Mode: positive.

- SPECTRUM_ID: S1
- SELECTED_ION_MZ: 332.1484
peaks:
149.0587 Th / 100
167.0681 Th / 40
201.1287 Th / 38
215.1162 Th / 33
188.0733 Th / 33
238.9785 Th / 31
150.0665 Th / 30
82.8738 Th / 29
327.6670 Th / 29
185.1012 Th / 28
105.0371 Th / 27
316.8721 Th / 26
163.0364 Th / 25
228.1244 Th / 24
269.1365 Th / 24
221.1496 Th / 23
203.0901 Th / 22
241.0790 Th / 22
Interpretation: Tentative composition C18H22NO5+. Some main peaks are unassigned, so the spectrum may be mixed. Retention 2.4 min.

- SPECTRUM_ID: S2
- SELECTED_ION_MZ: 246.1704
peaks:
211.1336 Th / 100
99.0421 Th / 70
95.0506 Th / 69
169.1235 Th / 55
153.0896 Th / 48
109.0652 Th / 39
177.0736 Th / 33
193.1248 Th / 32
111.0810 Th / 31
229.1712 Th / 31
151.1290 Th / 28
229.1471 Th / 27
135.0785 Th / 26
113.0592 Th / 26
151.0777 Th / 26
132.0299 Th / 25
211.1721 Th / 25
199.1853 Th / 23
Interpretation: Tentative composition C12H24NO4+. Retention 2.4 min.

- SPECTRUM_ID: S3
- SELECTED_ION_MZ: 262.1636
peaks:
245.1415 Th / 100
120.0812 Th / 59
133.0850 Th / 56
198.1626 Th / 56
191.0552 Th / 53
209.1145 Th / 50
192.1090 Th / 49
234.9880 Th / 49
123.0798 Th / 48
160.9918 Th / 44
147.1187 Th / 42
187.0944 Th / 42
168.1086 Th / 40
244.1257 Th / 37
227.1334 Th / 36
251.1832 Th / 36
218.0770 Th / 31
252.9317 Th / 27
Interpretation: Tentative composition C12H24NO5+. This spectrum alone may not be enough to confirm it. Some main peaks are unassigned, so the spectrum may be mixed. Retention 2.4 min.

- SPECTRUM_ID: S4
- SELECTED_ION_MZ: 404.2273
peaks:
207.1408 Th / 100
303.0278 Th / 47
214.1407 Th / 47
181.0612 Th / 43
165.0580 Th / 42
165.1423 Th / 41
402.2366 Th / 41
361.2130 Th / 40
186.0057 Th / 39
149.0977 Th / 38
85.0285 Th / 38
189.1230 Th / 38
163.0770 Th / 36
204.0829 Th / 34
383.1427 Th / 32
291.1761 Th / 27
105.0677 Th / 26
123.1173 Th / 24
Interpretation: Tentative composition C19H34NO8+. This scan alone may not settle the call. Some main peaks are unassigned, so the spectrum may be mixed. Retention 2.5 min.

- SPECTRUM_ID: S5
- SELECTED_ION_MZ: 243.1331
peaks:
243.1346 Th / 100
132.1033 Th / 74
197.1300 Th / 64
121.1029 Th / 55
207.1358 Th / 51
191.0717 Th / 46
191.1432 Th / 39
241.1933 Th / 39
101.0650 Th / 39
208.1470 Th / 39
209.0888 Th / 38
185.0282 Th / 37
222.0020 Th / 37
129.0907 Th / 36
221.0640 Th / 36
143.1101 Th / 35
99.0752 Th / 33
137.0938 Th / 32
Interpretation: Tentative composition C11H19N2O4+. This scan alone may not settle the call. Some main peaks are unassigned, so the spectrum may be mixed. Retention 2.5 min.

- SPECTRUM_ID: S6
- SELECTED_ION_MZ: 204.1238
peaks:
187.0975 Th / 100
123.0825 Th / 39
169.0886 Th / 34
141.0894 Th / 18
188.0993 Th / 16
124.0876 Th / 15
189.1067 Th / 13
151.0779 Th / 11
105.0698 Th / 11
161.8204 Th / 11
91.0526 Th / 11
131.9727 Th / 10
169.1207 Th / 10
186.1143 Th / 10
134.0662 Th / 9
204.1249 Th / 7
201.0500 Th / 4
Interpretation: The ion is C9H18NO4+. This scan alone may not settle the call. Retention 2.5 min.

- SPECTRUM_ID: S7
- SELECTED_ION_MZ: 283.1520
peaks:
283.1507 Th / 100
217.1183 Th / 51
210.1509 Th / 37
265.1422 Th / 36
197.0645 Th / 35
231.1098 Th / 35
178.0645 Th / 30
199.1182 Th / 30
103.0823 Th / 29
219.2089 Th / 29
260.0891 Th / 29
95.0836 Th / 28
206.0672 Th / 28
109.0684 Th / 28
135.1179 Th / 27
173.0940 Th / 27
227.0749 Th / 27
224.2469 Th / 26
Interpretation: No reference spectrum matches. Formula: undetermined. Losses from the precursor: H2O to 265.1422. Retention 2.6 min.

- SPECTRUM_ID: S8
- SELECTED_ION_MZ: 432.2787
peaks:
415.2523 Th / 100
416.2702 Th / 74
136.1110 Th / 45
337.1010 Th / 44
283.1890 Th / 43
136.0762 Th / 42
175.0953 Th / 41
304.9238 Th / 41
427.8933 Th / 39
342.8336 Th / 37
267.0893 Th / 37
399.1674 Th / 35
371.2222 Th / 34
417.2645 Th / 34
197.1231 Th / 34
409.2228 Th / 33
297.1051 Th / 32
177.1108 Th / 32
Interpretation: The ion is C18H42NO10+. This scan alone may not settle the call. Some main peaks are unassigned, so the spectrum may be mixed. Retention 2.6 min.

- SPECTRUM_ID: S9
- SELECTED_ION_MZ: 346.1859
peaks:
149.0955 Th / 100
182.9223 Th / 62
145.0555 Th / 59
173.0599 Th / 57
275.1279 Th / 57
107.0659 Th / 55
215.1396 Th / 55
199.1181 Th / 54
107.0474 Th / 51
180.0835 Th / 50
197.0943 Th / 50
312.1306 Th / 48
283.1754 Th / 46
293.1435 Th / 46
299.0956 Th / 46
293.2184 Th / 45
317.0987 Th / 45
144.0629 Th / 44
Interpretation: Tentative composition C16H28NO7+. This scan alone may not settle the call. Some main peaks are unassigned, so the spectrum may be mixed. Retention 2.6 min.

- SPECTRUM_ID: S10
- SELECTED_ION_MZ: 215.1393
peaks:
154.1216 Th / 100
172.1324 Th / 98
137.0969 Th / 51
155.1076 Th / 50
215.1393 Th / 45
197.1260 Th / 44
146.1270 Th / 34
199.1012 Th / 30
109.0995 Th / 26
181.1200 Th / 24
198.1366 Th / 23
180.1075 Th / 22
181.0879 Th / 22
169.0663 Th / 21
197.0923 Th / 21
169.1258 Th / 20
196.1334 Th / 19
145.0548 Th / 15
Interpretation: Ion C10H19N2O3+, likely [M+H]+ of C10H18N2O3; structure open. Retention 2.6 min.
Fragment ions: m/z 215.1393 precursor | m/z 172.1324 C9H18NO2+ loss of HNCO | m/z 155.1076 C9H15O2+ loss of CH4N2O | m/z 154.1216 C9H16NO+ loss of CH3NO2 | m/z 137.0969 C9H13O+ loss of CH6N2O2

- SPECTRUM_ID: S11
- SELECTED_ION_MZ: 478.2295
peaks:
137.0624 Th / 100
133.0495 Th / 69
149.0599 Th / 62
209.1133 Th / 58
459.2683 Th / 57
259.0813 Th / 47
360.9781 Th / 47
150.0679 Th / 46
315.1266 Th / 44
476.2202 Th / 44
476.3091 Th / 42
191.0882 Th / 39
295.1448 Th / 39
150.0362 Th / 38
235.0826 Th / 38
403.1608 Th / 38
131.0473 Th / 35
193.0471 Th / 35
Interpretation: Tentative composition C21H36NO11+. This scan alone may not settle the call. Some main peaks are unassigned, so the spectrum may be mixed. Retention 2.7 min.

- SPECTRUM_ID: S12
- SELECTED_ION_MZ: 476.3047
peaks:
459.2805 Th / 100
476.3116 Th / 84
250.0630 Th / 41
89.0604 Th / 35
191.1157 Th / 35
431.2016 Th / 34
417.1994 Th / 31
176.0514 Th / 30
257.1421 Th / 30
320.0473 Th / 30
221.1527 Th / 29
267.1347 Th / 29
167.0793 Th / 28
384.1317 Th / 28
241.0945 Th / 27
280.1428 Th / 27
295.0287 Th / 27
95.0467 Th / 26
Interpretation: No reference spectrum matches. Formula: undetermined. Losses from the precursor: NH3 to 459.2805. By mass alone: 89.0604 C4H9O2+. Retention 2.8 min.

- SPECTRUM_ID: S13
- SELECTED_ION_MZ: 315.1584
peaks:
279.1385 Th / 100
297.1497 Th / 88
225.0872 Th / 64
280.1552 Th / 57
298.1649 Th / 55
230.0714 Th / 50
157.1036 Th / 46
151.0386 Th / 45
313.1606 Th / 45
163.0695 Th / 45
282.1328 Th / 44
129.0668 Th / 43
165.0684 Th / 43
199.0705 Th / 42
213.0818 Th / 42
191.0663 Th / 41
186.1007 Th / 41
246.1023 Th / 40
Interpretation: The ion is C19H23O4+. Some main peaks are unassigned, so the spectrum may be mixed. Retention 2.8 min.

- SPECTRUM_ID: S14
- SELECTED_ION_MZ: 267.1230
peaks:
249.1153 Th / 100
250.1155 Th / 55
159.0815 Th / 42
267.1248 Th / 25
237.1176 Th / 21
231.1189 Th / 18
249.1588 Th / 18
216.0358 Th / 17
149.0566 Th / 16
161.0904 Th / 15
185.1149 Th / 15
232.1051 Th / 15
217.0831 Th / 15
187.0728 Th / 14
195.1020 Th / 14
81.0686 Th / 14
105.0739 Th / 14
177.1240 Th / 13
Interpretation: The ion is C14H19O5+. This scan alone may not settle the call. Some main peaks are unassigned, so the spectrum may be mixed. Retention 2.8 min.

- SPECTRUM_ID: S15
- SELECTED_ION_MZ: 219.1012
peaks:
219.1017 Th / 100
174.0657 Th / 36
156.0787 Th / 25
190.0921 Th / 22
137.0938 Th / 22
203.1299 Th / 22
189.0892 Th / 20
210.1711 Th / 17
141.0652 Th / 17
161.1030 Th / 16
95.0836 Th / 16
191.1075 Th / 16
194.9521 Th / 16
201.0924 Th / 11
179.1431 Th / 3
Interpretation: The ion is C13H15O3+. This scan alone may not settle the call. Retention 2.8 min.

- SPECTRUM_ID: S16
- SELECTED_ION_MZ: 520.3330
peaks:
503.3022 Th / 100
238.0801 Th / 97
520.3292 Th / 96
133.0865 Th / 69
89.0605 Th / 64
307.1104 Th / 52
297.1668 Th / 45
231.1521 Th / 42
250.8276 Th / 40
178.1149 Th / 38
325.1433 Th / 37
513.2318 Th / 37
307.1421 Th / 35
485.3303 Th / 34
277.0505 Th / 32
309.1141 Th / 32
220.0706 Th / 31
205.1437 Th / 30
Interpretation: The ion is C22H50NO12+. This scan alone may not settle the call. Retention 2.8 min.

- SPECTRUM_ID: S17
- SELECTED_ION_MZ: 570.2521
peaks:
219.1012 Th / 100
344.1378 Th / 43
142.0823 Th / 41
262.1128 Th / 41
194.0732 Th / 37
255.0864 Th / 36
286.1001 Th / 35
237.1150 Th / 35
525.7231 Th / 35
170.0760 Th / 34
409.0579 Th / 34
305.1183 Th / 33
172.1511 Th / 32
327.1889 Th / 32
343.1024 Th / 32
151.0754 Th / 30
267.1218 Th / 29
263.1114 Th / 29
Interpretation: The ion is C27H40NO12+. This scan alone may not settle the call. Retention 2.8 min.
Fragment ions: m/z 343.1024 C15H19O9+ | m/z 305.1183 C20H17O3+ | m/z 267.1218 C14H19O5+ | m/z 263.1114 C11H19O7+ | m/z 255.0864 C12H15O6+ | m/z 219.1012 C13H15O3+ | m/z 151.0754 C9H11O2+

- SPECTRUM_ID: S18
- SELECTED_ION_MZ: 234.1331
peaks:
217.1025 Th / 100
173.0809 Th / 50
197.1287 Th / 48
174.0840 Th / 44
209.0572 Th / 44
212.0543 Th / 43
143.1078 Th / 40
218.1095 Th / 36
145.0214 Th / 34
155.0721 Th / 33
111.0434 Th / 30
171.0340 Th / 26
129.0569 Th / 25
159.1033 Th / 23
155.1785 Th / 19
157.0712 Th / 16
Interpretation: Tentative composition C10H20NO5+. Some main peaks are unassigned, so the spectrum may be mixed. Retention 2.9 min.

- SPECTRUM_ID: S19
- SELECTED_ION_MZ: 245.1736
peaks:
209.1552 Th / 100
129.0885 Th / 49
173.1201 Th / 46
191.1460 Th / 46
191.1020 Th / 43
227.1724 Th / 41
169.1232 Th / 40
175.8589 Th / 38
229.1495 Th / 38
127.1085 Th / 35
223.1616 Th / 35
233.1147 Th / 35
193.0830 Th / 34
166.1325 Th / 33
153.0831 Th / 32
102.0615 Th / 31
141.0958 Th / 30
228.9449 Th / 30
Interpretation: Tentative composition C13H25O4+. This scan alone may not settle the call. Some main peaks are unassigned, so the spectrum may be mixed. Retention 2.9 min.

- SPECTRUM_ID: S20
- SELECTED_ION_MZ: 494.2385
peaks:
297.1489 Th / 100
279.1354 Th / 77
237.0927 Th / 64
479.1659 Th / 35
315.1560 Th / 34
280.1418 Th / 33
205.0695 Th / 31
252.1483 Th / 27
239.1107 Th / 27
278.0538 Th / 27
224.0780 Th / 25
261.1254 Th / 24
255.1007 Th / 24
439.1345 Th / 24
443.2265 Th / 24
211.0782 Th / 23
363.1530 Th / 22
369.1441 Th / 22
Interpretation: Tentative composition C25H36NO9+. Retention 2.9 min.
Fragment ions: m/z 315.1560 C19H23O4+ | m/z 297.1489 C19H21O3+ | m/z 261.1254 C19H17O+ | m/z 255.1007 C16H15O3+ | m/z 239.1107 C9H19O7+ | m/z 237.0927 C16H13O2+ | m/z 224.0780 C7H14NO7+ | m/z 205.0695 C8H13O6+

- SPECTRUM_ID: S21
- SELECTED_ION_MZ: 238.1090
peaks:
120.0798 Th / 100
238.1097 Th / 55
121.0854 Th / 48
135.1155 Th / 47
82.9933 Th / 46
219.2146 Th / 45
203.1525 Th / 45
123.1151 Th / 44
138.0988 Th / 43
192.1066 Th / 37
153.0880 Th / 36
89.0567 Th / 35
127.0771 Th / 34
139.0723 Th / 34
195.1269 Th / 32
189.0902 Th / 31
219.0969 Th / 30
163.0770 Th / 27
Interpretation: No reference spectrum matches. Candidate ion formulas, none certain: C12H16NO4+ (28% of fragment height). Losses from the precursor: C2H5NO2 to 163.0770. Retention 2.9 min.

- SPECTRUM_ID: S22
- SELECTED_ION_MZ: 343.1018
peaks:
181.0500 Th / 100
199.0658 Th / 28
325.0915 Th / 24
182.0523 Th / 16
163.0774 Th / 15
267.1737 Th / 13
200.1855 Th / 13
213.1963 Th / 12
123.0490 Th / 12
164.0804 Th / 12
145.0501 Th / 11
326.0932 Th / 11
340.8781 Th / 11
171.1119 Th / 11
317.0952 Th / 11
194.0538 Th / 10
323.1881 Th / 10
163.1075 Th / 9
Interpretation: Tentative composition C15H19O9+. This scan alone may not settle the call. Some main peaks are unassigned, so the spectrum may be mixed. Retention 2.9 min.

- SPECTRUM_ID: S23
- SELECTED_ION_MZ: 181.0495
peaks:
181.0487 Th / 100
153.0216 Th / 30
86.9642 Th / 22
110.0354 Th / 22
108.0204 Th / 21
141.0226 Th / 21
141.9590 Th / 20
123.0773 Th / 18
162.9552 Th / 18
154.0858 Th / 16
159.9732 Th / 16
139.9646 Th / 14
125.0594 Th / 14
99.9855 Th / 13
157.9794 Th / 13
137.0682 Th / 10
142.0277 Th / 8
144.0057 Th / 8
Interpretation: Tentative composition C9H9O4+. This scan alone may not settle the call. Retention 2.9 min.

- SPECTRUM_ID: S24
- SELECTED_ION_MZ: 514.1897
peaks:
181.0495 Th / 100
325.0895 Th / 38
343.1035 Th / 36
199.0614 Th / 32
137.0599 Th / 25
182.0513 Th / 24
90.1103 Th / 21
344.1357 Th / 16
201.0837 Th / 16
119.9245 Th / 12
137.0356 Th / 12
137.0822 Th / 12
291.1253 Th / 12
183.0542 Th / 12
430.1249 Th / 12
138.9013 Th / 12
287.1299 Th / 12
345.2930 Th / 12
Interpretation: Tentative composition C23H32NO12+. Retention 2.9 min.
Fragment ions: m/z 344.1357 C15H22NO8+ | m/z 343.1035 C15H19O9+ | m/z 325.0895 C15H17O8+ | m/z 199.0614 C9H11O5+ | m/z 181.0495 C9H9O4+ | m/z 137.0822 C5H13O4+ | m/z 137.0599 C8H9O2+

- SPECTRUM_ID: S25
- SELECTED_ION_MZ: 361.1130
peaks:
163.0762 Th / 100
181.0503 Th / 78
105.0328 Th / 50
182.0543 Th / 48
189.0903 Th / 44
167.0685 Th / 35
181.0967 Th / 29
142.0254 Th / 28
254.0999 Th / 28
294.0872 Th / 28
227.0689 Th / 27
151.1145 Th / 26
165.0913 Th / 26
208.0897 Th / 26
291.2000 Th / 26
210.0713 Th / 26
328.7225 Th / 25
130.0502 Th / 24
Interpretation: Tentative composition C15H21O10+. Another ion of the same compound would help confirm this. Some main peaks are unassigned, so the spectrum may be mixed. Retention 3.0 min.

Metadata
Source: Homo sapiens
Mass spectrometer: maXis
Clinical group: healthy
Material: skin swab, Face
Treatment: personal products resumed
Method: C18 positive ESI, maXis Q-TOF
Time: week 9
Project: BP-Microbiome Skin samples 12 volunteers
